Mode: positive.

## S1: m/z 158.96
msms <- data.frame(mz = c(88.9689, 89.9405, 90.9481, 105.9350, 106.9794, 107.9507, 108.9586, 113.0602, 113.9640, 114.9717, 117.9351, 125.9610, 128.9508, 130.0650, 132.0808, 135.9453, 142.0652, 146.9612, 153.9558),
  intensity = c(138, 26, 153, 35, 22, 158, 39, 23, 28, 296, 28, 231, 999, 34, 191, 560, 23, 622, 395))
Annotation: Reads as inorganic or metal-containing ion. Estimated probability 0.80. Retention 1.8 min.

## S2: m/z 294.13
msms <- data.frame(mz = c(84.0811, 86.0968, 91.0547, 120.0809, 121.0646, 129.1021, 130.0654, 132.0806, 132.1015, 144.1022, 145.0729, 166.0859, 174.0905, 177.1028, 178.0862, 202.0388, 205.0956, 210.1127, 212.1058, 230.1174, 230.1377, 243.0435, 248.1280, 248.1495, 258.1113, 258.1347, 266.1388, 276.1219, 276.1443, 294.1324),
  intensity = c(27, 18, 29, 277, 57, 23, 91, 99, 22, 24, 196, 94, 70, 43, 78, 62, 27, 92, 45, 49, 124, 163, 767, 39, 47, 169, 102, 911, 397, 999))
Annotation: Fragments with one fitting formula: 132.0806 C9H10N+, 130.0654 C9H8N+, 121.0646 C8H9O+, 120.0809 C8H10N+. Commonly read as 120.0809 (phenylalanine immonium), though other structures fit. No confident formula. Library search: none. Retention 1.8 min.

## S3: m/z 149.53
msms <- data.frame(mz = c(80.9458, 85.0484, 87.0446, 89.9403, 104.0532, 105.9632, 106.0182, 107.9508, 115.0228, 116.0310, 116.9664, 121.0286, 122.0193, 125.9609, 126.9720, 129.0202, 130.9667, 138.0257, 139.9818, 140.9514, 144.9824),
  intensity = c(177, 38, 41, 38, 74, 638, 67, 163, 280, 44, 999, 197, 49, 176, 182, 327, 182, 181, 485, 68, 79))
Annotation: Reads as inorganic or metal-containing ion. Estimated probability 0.80. Retention 1.8 min.

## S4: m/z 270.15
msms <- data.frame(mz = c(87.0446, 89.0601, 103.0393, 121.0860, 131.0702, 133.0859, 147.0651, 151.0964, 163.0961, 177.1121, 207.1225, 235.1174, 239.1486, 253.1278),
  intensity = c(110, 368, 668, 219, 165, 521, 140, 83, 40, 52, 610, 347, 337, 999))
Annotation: Fragments with one fitting formula: 133.0859 C6H13O3+, 121.0860 C5H13O3+, 89.0601 C4H9O2+, 87.0446 C4H7O2+. Commonly read as 133.0859 (polyethylene glycol unit), 89.0601 (polyethylene glycol unit), though other structures fit. No confident formula. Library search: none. Retention 1.8 min.

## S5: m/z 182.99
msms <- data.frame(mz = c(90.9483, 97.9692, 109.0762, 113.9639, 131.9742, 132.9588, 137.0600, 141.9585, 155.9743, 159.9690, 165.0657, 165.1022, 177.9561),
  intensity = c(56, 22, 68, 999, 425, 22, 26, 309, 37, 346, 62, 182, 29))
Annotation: Reads as inorganic or metal-containing ion. Estimated probability 0.80. Retention 1.9 min.

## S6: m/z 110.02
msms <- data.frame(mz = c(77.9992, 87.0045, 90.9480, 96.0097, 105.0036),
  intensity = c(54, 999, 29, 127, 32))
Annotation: Reads as magnesium adduct ion (MgC2H4N3O+). Estimated probability 0.92. Retention 1.9 min.

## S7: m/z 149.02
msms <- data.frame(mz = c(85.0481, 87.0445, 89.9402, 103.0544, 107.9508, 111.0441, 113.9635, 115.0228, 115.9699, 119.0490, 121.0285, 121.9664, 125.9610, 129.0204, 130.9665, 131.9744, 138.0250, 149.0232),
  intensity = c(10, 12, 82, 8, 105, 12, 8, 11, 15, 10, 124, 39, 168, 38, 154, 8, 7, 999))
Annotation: Reads as inorganic or metal-containing ion. Estimated probability 0.80. Retention 1.9 min.

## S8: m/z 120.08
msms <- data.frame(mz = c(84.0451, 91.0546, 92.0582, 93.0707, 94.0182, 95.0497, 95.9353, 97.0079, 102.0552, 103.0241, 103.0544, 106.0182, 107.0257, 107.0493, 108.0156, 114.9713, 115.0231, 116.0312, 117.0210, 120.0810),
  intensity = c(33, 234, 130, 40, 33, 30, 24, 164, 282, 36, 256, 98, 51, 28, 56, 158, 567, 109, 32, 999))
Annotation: Fragments with one fitting formula: 103.0544 C8H7+, 91.0546 C7H7+. Commonly read as 91.0546 (benzyl or tropylium), though other structures fit. No confident formula. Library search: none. Retention 1.9 min.

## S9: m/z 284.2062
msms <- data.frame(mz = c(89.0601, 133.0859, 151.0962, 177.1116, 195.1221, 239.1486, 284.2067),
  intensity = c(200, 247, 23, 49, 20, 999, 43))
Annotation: No confident formula. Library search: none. Retention 1.9 min.

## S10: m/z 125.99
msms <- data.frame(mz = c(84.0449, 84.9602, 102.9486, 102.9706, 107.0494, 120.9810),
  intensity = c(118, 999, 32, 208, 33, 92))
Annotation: Reads as inorganic or metal-containing ion. Estimated probability 0.80. Retention 1.9 min.

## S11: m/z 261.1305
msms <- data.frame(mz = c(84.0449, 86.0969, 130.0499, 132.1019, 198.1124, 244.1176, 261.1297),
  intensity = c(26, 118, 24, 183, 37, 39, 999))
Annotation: Fragments with one fitting formula: 132.1019 C6H14NO2+. No confident formula. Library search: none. Retention 1.9 min.

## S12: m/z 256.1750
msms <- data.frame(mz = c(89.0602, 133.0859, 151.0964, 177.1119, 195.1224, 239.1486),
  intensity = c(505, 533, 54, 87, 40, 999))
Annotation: No confident formula. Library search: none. Retention 1.9 min.

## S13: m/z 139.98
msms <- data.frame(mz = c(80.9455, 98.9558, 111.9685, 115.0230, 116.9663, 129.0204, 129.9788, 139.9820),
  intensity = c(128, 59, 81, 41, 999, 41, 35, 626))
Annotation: Reads as inorganic or metal-containing ion. Estimated probability 0.80. Retention 1.9 min.

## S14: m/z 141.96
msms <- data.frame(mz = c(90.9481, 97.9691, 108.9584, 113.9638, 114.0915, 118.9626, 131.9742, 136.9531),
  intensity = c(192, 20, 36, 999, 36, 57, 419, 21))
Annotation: Reads as inorganic or metal-containing ion. Estimated probability 0.80. Retention 1.9 min.

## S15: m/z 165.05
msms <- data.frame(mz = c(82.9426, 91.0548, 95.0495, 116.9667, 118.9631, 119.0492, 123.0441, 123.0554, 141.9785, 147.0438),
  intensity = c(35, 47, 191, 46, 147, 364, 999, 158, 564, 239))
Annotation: No confident formula. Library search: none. Retention 1.9 min.

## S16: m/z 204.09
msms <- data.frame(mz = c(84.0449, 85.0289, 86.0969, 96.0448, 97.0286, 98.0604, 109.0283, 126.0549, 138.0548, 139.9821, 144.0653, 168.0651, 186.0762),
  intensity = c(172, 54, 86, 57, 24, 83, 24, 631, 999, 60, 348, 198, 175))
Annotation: Fragments with one fitting formula: 138.0548 C7H8NO2+, 98.0604 C5H8NO+, 96.0448 C5H6NO+, 86.0969 C5H12N+, 84.0449 C4H6NO+. Commonly read as 84.0449 (glutamate or glutamine fragment), though other structures fit. No confident formula. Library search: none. Retention 1.9 min.

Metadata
Species: Homo sapiens
Instrument: Q Exactive
Sample metadata: material: feces; method: Q Exactive
Project: AMG SeedGrant
